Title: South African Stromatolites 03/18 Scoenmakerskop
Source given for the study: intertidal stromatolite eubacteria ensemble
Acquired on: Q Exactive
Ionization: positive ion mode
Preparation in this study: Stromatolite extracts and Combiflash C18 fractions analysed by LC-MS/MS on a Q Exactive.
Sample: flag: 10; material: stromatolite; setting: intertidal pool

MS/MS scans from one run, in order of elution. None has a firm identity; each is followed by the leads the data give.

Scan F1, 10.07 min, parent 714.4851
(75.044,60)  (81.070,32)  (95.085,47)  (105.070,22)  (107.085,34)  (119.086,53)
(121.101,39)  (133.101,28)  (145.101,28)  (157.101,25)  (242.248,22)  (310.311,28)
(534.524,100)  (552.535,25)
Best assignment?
Low-mass fragments fit 157.101 C12H13+, 145.101 C11H13+, 133.101 C10H13+, 121.101 C9H13+, 119.086 C9H11+, 107.085 C8H11+, 105.070 C8H9+, 95.085 C7H11+, 81.070 C6H9+, 75.044 C3H7O2+.

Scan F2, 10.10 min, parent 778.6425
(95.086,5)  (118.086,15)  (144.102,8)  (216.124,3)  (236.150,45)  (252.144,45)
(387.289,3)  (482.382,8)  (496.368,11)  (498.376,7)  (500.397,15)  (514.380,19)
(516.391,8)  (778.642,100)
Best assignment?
Low-mass fragments fit 144.102 C7H14NO2+, 118.086 C5H12NO2+, 95.086 C7H11+.

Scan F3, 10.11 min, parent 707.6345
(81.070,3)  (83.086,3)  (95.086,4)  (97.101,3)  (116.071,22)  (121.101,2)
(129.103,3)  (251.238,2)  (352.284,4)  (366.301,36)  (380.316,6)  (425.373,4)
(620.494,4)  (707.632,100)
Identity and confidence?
Low-mass fragments fit 129.103 C6H13N2O+, 121.101 C9H13+, 116.071 C5H10NO2+, 97.101 C7H13+, 95.086 C7H11+, 83.086 C6H11+, 81.070 C6H9+.

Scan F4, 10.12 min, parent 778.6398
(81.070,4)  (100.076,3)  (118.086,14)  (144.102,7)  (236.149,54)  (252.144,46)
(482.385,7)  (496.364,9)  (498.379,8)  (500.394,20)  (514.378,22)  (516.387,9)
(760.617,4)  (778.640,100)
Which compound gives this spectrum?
Low-mass fragments fit 144.102 C7H14NO2+, 118.086 C5H12NO2+, 100.076 C5H10NO+, 81.070 C6H9+.

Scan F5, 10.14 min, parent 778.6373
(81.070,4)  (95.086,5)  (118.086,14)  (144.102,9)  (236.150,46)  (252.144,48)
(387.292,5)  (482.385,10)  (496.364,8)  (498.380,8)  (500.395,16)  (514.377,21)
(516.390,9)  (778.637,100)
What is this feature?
Low-mass fragments fit 118.086 C5H12NO2+, 95.086 C7H11+, 81.070 C6H9+.

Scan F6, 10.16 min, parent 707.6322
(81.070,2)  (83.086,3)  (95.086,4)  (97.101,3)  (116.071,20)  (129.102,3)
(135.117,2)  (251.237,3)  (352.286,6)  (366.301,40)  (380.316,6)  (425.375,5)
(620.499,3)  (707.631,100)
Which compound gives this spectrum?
Candidate ion formulas, none certain: C43H83N2O5+, score 0.24. Low-mass fragments fit 135.117 C10H15+, 129.102 C6H13N2O+, 116.071 C5H10NO2+, 97.101 C7H13+, 95.086 C7H11+, 83.086 C6H11+, 81.070 C6H9+.

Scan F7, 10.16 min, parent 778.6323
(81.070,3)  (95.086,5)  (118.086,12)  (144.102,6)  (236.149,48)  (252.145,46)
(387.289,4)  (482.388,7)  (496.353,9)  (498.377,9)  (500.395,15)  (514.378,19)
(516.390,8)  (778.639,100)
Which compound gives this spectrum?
Low-mass fragments fit 144.102 C7H14NO2+, 118.086 C5H12NO2+, 95.086 C7H11+, 81.070 C6H9+.

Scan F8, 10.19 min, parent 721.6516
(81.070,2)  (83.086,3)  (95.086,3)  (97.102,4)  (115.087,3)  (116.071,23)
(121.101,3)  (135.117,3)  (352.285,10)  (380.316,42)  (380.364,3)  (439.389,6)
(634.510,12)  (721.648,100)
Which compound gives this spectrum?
Low-mass fragments fit 135.117 C10H15+, 121.101 C9H13+, 116.071 C5H10NO2+, 115.087 C5H11N2O+, 97.102 C7H13+, 95.086 C7H11+, 83.086 C6H11+, 81.070 C6H9+.

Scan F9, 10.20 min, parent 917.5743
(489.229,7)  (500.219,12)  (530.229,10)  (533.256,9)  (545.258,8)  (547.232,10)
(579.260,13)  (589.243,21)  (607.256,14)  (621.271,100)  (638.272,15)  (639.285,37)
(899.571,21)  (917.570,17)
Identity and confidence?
Tentative composition C56H77N4O7+. Estimated probability 0.53.
Peak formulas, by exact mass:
500.219 C29H30N3O5+
530.229 C30H32N3O6+
545.258 C34H33N4O3+
579.260 C34H35N4O5+
589.243 C35H33N4O5+
607.256 C35H35N4O6+
621.271 C36H37N4O6+
638.272 C36H38N4O7+•
639.285 C36H39N4O7+
899.571 C56H75N4O6+ (H2O lost)
917.570 precursor

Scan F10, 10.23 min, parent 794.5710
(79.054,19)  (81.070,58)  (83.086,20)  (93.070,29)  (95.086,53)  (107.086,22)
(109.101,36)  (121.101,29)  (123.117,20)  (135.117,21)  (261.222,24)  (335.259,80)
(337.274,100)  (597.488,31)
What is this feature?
Tentative composition C45H81NO8P+. Estimated probability 0.86.
Peak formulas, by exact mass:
79.054 C6H7+
81.070 C6H9+
83.086 C6H11+
93.070 C7H9+
95.086 C7H11+
107.086 C8H11+
109.101 C8H13+
121.101 C9H13+
123.117 C9H15+
135.117 C10H15+
261.222 C18H29O+
335.259 C21H35O3+
337.274 C21H37O3+

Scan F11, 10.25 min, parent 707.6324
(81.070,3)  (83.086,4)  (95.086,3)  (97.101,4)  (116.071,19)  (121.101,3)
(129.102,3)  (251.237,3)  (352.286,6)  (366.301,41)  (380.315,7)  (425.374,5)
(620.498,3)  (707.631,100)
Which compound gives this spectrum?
Candidate ion formulas, none certain: C43H83N2O5+, score 0.22. Low-mass fragments fit 121.101 C9H13+, 116.071 C5H10NO2+, 97.101 C7H13+, 95.086 C7H11+, 83.086 C6H11+, 81.070 C6H9+.

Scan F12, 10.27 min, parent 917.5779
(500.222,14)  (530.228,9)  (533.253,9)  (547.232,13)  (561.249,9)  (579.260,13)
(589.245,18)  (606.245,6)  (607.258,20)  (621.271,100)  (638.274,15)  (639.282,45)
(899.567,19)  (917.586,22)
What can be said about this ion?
Tentative composition C56H77N4O7+. Estimated probability 0.53.
Peak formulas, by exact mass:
500.222 C34H30NO3+
530.228 C30H32N3O6+
547.232 C30H33N3O7+•
561.249 C34H33N4O4+
579.260 C34H35N4O5+
589.245 C35H33N4O5+
607.258 C35H35N4O6+
621.271 C36H37N4O6+
638.274 C36H38N4O7+•
639.282 C36H39N4O7+
899.567 C56H75N4O6+ (H2O lost)
917.586 precursor

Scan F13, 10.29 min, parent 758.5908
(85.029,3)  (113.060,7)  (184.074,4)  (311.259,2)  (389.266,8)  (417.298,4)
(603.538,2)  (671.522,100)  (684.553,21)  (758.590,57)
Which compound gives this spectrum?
Tentative composition C46H80NO7+. A better scan would help confirm this. Estimated probability 0.69.
Peak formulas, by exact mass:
113.060 C6H9O2+
671.522 C42H71O6+ (C4H9NO lost)
758.590 precursor

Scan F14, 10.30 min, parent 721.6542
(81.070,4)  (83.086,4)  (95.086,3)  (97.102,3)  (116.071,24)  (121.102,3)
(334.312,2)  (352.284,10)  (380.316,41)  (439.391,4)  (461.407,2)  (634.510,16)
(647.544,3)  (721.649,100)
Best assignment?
Low-mass fragments fit 121.102 C9H13+, 116.071 C5H10NO2+, 97.102 C7H13+, 95.086 C7H11+, 83.086 C6H11+, 81.070 C6H9+.

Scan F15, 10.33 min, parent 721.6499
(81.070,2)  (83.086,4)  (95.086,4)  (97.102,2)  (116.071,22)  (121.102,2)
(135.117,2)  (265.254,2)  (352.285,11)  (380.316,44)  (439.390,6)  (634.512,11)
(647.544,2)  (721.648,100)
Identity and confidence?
Low-mass fragments fit 135.117 C10H15+, 116.071 C5H10NO2+, 97.102 C7H13+, 95.086 C7H11+, 83.086 C6H11+.

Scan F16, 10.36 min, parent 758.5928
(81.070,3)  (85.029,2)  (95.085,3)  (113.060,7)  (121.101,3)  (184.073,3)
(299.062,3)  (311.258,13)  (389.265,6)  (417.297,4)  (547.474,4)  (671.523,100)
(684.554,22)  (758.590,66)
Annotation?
Tentative composition C46H80NO7+. A better scan would help confirm this. Estimated probability 0.73.
Peak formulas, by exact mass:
113.060 C6H9O2+
311.258 C19H35O3+
547.474 C35H63O4+
671.523 C42H71O6+ (C4H9NO lost)
684.554 C43H74NO5+ (C3H6O2 lost)
758.590 precursor

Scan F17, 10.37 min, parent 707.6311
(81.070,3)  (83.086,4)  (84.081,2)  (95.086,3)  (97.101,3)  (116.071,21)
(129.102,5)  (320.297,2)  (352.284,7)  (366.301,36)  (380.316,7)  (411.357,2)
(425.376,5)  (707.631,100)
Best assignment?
Candidate ion formulas, none certain: C43H83N2O5+, score 0.47. Low-mass fragments fit 116.071 C5H10NO2+, 97.101 C7H13+, 95.086 C7H11+, 84.081 C5H10N+, 83.086 C6H11+, 81.070 C6H9+.

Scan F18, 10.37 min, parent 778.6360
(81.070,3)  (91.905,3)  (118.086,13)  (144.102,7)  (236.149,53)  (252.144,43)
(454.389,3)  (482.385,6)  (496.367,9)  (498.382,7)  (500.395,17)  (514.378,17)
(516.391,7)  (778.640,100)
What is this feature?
Low-mass fragments fit 144.102 C7H14NO2+, 118.086 C5H12NO2+, 81.070 C6H9+.

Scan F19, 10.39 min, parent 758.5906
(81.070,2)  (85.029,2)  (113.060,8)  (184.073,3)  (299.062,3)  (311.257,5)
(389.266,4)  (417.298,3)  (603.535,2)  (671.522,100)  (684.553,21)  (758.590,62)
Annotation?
Tentative composition C46H80NO7+. A better scan would help confirm this. Estimated probability 0.70.
Peak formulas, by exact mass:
113.060 C6H9O2+
311.257 C19H35O3+
671.522 C42H71O6+ (C4H9NO lost)
684.553 C43H74NO5+ (C3H6O2 lost)
758.590 precursor

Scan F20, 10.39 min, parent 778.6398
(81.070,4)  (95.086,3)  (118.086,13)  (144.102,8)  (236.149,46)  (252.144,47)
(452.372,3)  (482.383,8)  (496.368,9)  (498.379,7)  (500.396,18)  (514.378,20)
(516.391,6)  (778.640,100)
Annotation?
Low-mass fragments fit 118.086 C5H12NO2+, 95.086 C7H11+, 81.070 C6H9+.

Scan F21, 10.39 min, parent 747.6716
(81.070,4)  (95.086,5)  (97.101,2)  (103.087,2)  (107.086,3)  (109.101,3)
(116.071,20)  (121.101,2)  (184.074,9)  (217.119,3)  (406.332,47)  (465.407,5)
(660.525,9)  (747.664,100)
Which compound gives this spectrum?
Low-mass fragments fit 116.071 C5H10NO2+, 109.101 C8H13+, 107.086 C8H11+, 103.087 C4H11N2O+, 95.086 C7H11+, 81.070 C6H9+.

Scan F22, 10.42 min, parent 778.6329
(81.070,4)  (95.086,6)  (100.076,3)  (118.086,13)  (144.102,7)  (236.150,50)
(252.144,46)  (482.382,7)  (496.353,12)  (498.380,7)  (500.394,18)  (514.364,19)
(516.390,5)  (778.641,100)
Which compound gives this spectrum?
Low-mass fragments fit 144.102 C7H14NO2+, 118.086 C5H12NO2+, 100.076 C5H10NO+, 95.086 C7H11+, 81.070 C6H9+.

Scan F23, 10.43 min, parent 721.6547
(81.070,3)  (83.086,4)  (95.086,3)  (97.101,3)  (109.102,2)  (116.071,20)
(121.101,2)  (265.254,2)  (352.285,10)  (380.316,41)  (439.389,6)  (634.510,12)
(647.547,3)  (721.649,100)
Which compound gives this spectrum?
Low-mass fragments fit 121.101 C9H13+, 116.071 C5H10NO2+, 97.101 C7H13+, 95.086 C7H11+, 83.086 C6H11+, 81.070 C6H9+.

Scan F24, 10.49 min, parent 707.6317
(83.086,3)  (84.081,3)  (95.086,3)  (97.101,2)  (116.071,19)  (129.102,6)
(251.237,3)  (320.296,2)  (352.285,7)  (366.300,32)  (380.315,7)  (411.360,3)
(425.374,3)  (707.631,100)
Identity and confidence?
Candidate ion formulas, none certain: C43H83N2O5+, score 0.27. Low-mass fragments fit 129.102 C6H13N2O+, 116.071 C5H10NO2+, 97.101 C7H13+, 95.086 C7H11+, 84.081 C5H10N+, 83.086 C6H11+.

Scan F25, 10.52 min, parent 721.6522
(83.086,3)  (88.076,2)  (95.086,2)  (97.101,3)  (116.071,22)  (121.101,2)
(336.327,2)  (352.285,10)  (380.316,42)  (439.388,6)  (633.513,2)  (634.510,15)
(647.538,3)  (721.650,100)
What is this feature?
Low-mass fragments fit 116.071 C5H10NO2+, 97.101 C7H13+, 95.086 C7H11+, 83.086 C6H11+.

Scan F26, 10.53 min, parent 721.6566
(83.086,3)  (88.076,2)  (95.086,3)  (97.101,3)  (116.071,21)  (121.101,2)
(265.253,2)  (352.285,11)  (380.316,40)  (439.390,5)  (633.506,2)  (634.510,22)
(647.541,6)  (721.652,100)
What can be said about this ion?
Tentative composition C42H89O8+. Another ion of the same compound would help confirm this.

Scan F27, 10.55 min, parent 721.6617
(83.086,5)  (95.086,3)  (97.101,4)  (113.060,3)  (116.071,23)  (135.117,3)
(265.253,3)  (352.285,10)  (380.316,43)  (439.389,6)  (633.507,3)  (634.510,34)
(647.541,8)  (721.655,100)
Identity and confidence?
Low-mass fragments fit 135.117 C10H15+, 116.071 C5H10NO2+, 113.060 C6H9O2+, 97.101 C7H13+, 95.086 C7H11+, 83.086 C6H11+.

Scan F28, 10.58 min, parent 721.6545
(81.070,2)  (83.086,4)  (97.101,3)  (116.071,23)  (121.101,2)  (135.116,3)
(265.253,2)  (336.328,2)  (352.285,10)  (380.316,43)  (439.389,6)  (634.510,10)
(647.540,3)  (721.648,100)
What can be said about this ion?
Low-mass fragments fit 135.116 C10H15+, 121.101 C9H13+, 116.071 C5H10NO2+, 97.101 C7H13+, 83.086 C6H11+, 81.070 C6H9+.

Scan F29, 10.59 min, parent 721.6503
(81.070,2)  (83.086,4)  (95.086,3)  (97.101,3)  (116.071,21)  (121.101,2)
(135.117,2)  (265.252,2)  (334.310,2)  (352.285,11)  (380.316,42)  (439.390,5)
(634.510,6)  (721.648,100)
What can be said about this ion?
Low-mass fragments fit 121.101 C9H13+, 116.071 C5H10NO2+, 97.101 C7H13+, 95.086 C7H11+, 83.086 C6H11+, 81.070 C6H9+.
